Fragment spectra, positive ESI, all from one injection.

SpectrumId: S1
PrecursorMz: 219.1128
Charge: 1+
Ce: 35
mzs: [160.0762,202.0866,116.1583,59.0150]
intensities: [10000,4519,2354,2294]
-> Likely formula C12H14N2O2 ([M+H]+, ion C12H15N2O2+). Estimated probability 0.83. tR 1.3 min.
Structure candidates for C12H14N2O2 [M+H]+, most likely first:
1-Methyltryptophan, Cn1cc(CC(N)C(=O)O)c2ccccc21: 0.30
N-Acetylserotonin, CC(=O)NCCc1c[nH]c2ccc(O)cc12: 0.07
none of these: 0.63
Peaks:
m/z 160.0762 C10H10NO+ (loss of C2H5NO)
m/z 202.0866 C12H12NO2+ (loss of NH3)

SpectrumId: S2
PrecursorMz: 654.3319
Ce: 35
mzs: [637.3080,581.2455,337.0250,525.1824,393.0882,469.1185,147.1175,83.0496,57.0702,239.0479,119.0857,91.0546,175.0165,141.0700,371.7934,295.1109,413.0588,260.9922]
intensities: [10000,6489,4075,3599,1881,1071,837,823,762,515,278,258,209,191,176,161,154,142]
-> [M+NH4]+ of C33H50O8P2; best candidate, uncertain: CC(C)(C)c1ccc(OP2(=O)OCC3(CO2)COP(=O)(Oc2ccc(C(C)(C)C)cc2C(C)(C)C)OC3)c(C(C)(C)C)c1. Likely class: Organic phosphoric acids and derivatives. Estimated probability 0.66. tR 1.0 min.
Structure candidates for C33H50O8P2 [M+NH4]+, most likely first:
CC(C)(C)c1ccc(OP2(=O)OCC3(CO2)COP(=O)(Oc2ccc(C(C)(C)C)cc2C(C)(C)C)OC3)c(C(C)(C)C)c1: 0.66
none of these: 0.34
Peaks:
m/z 57.0702 C4H9+
m/z 83.0496 C5H7O+
m/z 147.1175 C11H15+
m/z 239.0479 C11H12O4P+
m/z 337.0250 C11H15O8P2+
m/z 393.0882 C15H23O8P2+
m/z 469.1185 C21H27O8P2+
m/z 525.1824 C25H35O8P2+
m/z 581.2455 C29H43O8P2+ (loss of C4H11N)
m/z 637.3080 C33H51O8P2+ (loss of NH3)

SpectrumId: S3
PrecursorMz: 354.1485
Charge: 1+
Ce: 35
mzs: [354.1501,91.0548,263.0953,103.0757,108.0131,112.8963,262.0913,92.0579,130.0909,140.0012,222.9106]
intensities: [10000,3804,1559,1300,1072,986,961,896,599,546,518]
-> The ion is C25H22P+. What was isolated is the M+1 isotope of that ion. tR 1.4 min.

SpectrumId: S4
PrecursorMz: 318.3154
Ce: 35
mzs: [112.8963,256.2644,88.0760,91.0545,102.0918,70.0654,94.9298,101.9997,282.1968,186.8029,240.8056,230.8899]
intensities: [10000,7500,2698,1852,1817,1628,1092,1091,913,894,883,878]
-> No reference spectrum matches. No confident formula. The spectrum may be mixed. tR 1.5 min.

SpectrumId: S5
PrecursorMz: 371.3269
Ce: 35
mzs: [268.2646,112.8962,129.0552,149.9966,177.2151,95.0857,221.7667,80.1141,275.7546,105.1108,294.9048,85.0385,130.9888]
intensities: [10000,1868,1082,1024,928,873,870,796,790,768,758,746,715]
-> Best ion formula, uncertain: C21H43N2O3+. Estimated probability 0.81. tR 1.4 min.
Peaks:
m/z 95.0857 C7H11+
m/z 129.0552 C6H9O3+
m/z 268.2646 C17H34NO+

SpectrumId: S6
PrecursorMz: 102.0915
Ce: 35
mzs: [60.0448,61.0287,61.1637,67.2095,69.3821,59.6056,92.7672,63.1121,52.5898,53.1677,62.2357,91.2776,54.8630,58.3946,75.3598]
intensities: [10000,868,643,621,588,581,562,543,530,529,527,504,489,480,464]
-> The ion is C5H12NO+. Estimated probability 1.00. tR 0.8 min.
Peaks:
m/z 60.0448 C2H6NO+ (loss of C3H6)

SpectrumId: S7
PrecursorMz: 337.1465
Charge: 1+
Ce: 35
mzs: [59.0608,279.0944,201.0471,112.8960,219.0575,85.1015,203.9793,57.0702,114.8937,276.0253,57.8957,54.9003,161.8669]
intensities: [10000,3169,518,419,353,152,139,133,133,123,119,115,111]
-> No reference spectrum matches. Formula candidates: C21H22ClN2+, score 0.21; C19H18FN4O+, score 0.17. tR 1.2 min.

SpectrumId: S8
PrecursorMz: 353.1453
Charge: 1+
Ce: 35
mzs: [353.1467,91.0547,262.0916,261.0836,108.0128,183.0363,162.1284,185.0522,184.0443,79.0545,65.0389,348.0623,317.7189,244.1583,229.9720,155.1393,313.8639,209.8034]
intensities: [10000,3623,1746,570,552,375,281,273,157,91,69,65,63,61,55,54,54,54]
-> The ion is C25H22P+. tR 1.4 min.

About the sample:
Source: Vibrio cholerae
Acquired on: Thermo Fusion Orbitrap
Study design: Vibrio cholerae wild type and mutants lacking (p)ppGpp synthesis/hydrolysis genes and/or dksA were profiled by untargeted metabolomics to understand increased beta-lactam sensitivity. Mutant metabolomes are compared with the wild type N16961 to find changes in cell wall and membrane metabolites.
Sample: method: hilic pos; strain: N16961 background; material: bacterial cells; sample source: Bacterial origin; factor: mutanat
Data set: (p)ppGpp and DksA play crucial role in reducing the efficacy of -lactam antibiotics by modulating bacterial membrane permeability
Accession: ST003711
